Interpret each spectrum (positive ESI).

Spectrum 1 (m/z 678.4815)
90.965 4
121.065 19 (C8H9O+)
131.072 4
133.087 100 (C6H13O3+)
133.963 3
135.081 6 (C9H11O+)
147.081 16 (C10H11O+)
149.097 8 (C10H13O+)
165.092 21 (C10H13O2+)
177.113 20 (C8H17O4+)
190.914 3
191.108 6 (C12H15O2+)
209.119 6 (C12H17O3+)
220.919 4
247.207 58 (C17H27O+)
254.881 4
270.278 4
273.222 3
291.233 74 (C19H31O2+)
291.742 3
294.701 4
374.302 4
469.345 4
480.958 4
496.562 4
528.769 3
564.825 4
618.412 3
Assignment: [M+NH4]+ of C35H64O11; a weak lead is CCCCCCCCCc1ccc(OCCOCCOCCOCCOCCOCCOCCOCCOCCOCCO)cc1 or something close to it. Class: Phenol ethers. Retention time: 418 s.
Ranked candidates for C35H64O11 [M+NH4]+: CCCCCCCCCc1ccc(OCCOCCOCCOCCOCCOCCOCCOCCOCCOCCO)cc1: 0.34; CC(C)CC(C)CC(C)c1ccc(OCCOCCOCCOCCOCCOCCOCCOCCOCCOCCO)cc1: 0.06; CCC(C)CCC(CC)c1ccc(OCCOCCOCCOCCOCCOCCOCCOCCOCCOCCO)cc1: 0.06; CCCCCCC(C)(C)c1ccc(OCCOCCOCCOCCOCCOCCOCCOCCOCCOCCO)cc1: 0.04; CC(C)CCCCCCc1ccc(OCCOCCOCCOCCOCCOCCOCCOCCOCCOCCO)cc1: 0.03; not listed: 0.47

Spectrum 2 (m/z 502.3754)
93.070 2
121.065 41 (C8H9O+)
133.087 100
147.081 12 (C10H11O+)
149.097 5 (C10H13O+)
163.112 3
165.092 62 (C10H13O2+)
177.113 26
191.108 3
203.180 3
209.118 30 (C12H17O3+)
221.138 3
221.157 2
227.129 3
247.207 45 (C17H27O+)
253.145 4
264.270 3
271.154 7
273.223 2
291.233 72
315.182 5
335.261 5
359.208 43 (C18H31O7+)
361.274 6
420.924 2
422.283 4
447.412 2
485.347 9
Assignment: [M+NH4]+ of C27H48O7; a weak lead is CCCCCCCCCc1ccc(OCCOCCOCCOCCOCCOCCO)cc1 or something close to it. Class: Benzene and substituted derivatives. Retention time: 422 s.
Ranked candidates for C27H48O7 [M+NH4]+: CCCCCCCCCc1ccc(OCCOCCOCCOCCOCCOCCO)cc1: 0.37; CCCCCCC(C)(C)c1ccc(OCCOCCOCCOCCOCCOCCO)cc1: 0.29; CCC(C)CCC(CC)c1ccc(OCCOCCOCCOCCOCCOCCO)cc1: 0.04; not listed: 0.30

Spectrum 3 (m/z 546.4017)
104.108 2
121.065 25 (C8H9O+)
131.072 3
133.087 100
147.081 10 (C10H11O+)
149.097 4 (C10H13O+)
156.902 2
163.113 4 (C11H15O+)
165.092 41 (C10H13O2+)
167.108 3
177.113 26
184.075 5
191.108 4 (C12H15O2+)
193.123 3
209.118 20 (C12H17O3+)
221.139 3
247.207 44 (C17H27O+)
273.223 5 (C19H29O+)
291.233 65 (C19H31O2+)
298.100 2
315.182 4
335.001 2
335.260 6
359.209 3
403.236 13
423.038 2
441.236 2
529.378 6
Assignment: [M+NH4]+ of C29H52O8; a weak lead is CCCCCCCCCc1ccc(OCCOCCOCCOCCOCCOCCOCCO)cc1 or something close to it. Retention time: 423 s.
Ranked candidates for C29H52O8 [M+NH4]+: CCCCCCCCCc1ccc(OCCOCCOCCOCCOCCOCCOCCO)cc1: 0.21; CCCCCCC(C)(C)c1ccc(OCCOCCOCCOCCOCCOCCOCCO)cc1: 0.17; not listed: 0.62

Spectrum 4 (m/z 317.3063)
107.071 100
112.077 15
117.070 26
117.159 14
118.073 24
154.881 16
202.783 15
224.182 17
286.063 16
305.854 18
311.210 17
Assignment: Tentative composition C19H41O3+. A better scan would help confirm this. Retention time: 428 s.

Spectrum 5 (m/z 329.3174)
268.265 100 (C17H34NO+ loss of C2H7NO)
329.319 16 (C19H41N2O2+ (precursor))
Assignment: Composition C19H41N2O2+; not identified further. A better scan would help confirm this. Retention time: 429 s.
Ranked candidates for C19H40N2O2 [M+H]+: N,N-dimethyl-3-(tetradecanoylamino)propan-1-amine oxide, CCCCCCCCCCCCCC(=O)NCCC[N+](C)(C)[O-]: 0.25; N-[2-(2-hydroxyethylamino)ethyl]pentadecanamide, CCCCCCCCCCCCCCC(=O)NCCNCCO: 0.03; not listed: 0.72

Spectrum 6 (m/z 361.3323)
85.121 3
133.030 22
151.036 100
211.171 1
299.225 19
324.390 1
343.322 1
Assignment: Composition C21H45O4+; not identified further. A better scan would help confirm this. Much of the strong signal is not assigned to this ion. Retention time: 434 s.

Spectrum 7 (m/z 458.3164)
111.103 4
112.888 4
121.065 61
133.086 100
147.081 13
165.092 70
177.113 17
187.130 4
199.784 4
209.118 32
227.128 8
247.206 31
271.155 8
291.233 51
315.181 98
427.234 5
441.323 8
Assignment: By mass alone: 165.092 C10H13O2+, 133.086 C6H13O3+, 121.065 C8H9O+. Often a marker: 133.086 (polyethylene glycol unit); isomers are possible. Retention time: 434 s.

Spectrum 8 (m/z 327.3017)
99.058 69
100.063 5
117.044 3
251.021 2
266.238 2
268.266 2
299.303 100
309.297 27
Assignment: Tentative composition C19H39N2O2+. A better scan would help confirm this. Retention time: 435 s.

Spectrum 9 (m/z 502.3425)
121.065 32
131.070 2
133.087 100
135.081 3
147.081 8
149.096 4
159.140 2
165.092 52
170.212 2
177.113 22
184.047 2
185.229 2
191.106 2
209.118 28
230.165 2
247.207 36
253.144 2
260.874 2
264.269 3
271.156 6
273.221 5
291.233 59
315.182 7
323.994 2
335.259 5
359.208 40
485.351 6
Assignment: By mass alone: 165.092 C10H13O2+, 133.087 C6H13O3+, 121.065 C8H9O+. Often a marker: 133.087 (polyethylene glycol unit); isomers are possible. Retention time: 435 s.

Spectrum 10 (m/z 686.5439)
97.102 10 (C7H13+)
99.118 3
111.118 6 (C8H15+)
117.092 12 (C6H13O2+)
125.133 3
127.149 3
131.071 5 (C6H11O3+)
133.087 100 (C6H13O3+)
155.181 3
177.011 2
177.113 34 (C8H17O4+)
187.007 2
197.018 2
255.269 2
290.756 2
299.298 3
324.007 3
324.660 2
366.683 2
367.331 2
369.085 2
378.233 2
411.694 2
425.886 2
470.921 2
501.140 2
529.414 2
623.710 2
Assignment: [M+NH4]+ of C35H72O11; a weak lead is CCCCCCCCCCCCCCCOCCOCCOCCOCCOCCOCCOCCOCCOCCOCCO or something close to it. Class: Organooxygen compounds. Retention time: 437 s.
Ranked candidates for C35H72O11 [M+NH4]+: CCCCCCCCCCCCCCCOCCOCCOCCOCCOCCOCCOCCOCCOCCOCCO: 0.31; not listed: 0.69

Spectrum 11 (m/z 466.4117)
97.101 4
103.957 3
104.108 10
107.071 3
111.117 5 (C8H15+)
127.149 3
133.086 100
138.010 3
151.097 7 (C6H15O4+)
177.113 19
181.027 3
195.123 7 (C8H19O5+)
209.863 3
239.150 28 (C10H23O6+)
240.100 3
299.294 6
351.127 3
449.388 7
Assignment: [M+NH4]+ of C25H52O6; a weak lead is CCCCCCCCCCCCCCCOCCOCCOCCOCCOCCO or something close to it. Class: Organooxygen compounds. Retention time: 440 s.
Ranked candidates for C25H52O6 [M+NH4]+: CCCCCCCCCCCCCCCOCCOCCOCCOCCOCCO: 0.54; not listed: 0.46

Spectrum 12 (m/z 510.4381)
97.101 8 (C7H13+)
99.117 3
107.071 1
111.117 6 (C8H15+)
113.133 2
117.091 5 (C6H13O2+)
125.133 2
127.149 2
131.071 2
133.087 100
141.165 1
151.098 3
155.181 2
177.113 27
195.124 6 (C8H19O5+)
211.243 3
221.139 2
239.150 5 (C10H23O6+)
255.270 1
283.176 16 (C12H27O7+)
299.297 3
343.324 2
391.232 1
405.359 1
449.391 1
493.412 6 (C27H57O7+ loss of NH3)
Assignment: [M+NH4]+ of C27H56O7; a weak lead is CCCCCCCCCCCCCCCOCCOCCOCCOCCOCCOCCO or something close to it. Class: Organooxygen compounds. Retention time: 441 s.
Ranked candidates for C27H56O7 [M+NH4]+: CCCCCCCCCCCCCCCOCCOCCOCCOCCOCCOCCO: 0.27; not listed: 0.73

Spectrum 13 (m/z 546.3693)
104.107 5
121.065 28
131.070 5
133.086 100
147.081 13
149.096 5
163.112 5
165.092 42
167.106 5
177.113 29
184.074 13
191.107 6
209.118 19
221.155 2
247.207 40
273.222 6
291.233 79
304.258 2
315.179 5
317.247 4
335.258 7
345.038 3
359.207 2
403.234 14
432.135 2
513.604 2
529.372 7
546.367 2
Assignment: By mass alone: 165.092 C10H13O2+, 133.086 C6H13O3+, 121.065 C8H9O+. Often a marker: 133.086 (polyethylene glycol unit); isomers are possible. Retention time: 441 s.

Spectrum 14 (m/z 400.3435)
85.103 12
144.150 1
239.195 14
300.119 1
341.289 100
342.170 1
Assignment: Composition C23H46NO4+; not identified further. A better scan would help confirm this. Retention time: 445 s.

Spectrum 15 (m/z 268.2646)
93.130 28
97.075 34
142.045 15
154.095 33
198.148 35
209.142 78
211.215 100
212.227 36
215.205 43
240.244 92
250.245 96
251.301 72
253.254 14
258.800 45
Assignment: Tentative composition C17H34NO+. A better scan would help confirm this. Much of the strong signal is not assigned to this ion. Retention time: 446 s.

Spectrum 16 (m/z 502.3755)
98.073 2
100.019 2
120.916 2
121.065 41 (C8H9O+)
121.837 2
133.087 100
147.081 8 (C10H11O+)
149.097 5 (C10H13O+)
163.077 4
165.092 60 (C10H13O2+)
168.839 2
172.014 2
177.113 25
191.107 3
202.066 3
209.118 26 (C12H17O3+)
247.207 35 (C17H27O+)
264.271 3
268.257 3
271.155 7 (C14H23O5+)
291.233 60
291.257 2
315.181 7 (C16H27O6+)
359.208 40 (C18H31O7+)
455.300 2
485.352 9
Assignment: [M+NH4]+ of C27H48O7; a weak lead is CCCCCCCCCc1ccc(OCCOCCOCCOCCOCCOCCO)cc1 or something close to it. Class: Benzene and substituted derivatives. Retention time: 447 s.
Ranked candidates for C27H48O7 [M+NH4]+: CCCCCCCCCc1ccc(OCCOCCOCCOCCOCCOCCO)cc1: 0.37; CCCCCCC(C)(C)c1ccc(OCCOCCOCCOCCOCCOCCO)cc1: 0.29; CCC(C)CCC(CC)c1ccc(OCCOCCOCCOCCOCCOCCO)cc1: 0.04; not listed: 0.30

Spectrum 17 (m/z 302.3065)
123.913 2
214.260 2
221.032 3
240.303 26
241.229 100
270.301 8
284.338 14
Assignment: Tentative composition C18H40NO2+. Much of the strong signal is not assigned to this ion. Retention time: 449 s.

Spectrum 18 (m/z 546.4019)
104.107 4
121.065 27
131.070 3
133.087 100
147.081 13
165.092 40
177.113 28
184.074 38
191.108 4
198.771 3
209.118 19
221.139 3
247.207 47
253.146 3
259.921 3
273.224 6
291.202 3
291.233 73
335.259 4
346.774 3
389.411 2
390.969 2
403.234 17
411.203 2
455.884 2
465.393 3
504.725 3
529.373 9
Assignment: By mass alone: 165.092 C10H13O2+, 133.087 C6H13O3+, 121.065 C8H9O+. Often a marker: 133.087 (polyethylene glycol unit); isomers are possible. Retention time: 451 s.

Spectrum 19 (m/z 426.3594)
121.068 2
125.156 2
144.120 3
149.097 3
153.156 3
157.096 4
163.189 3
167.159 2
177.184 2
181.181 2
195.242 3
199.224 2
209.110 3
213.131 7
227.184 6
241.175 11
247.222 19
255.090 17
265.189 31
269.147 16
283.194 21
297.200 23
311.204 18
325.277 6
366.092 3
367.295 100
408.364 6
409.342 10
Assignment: Tentative composition C25H48NO4+. A better scan would help confirm this. Much of the strong signal is not assigned to this ion. Retention time: 456 s.

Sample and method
Organism: Homo sapiens
Instrument: LTQ Orbitrap Velos
Sample metadata: strain: HEK293T; treatment: viral protein orf6 plasmid; time: 48 h; material: cells
Data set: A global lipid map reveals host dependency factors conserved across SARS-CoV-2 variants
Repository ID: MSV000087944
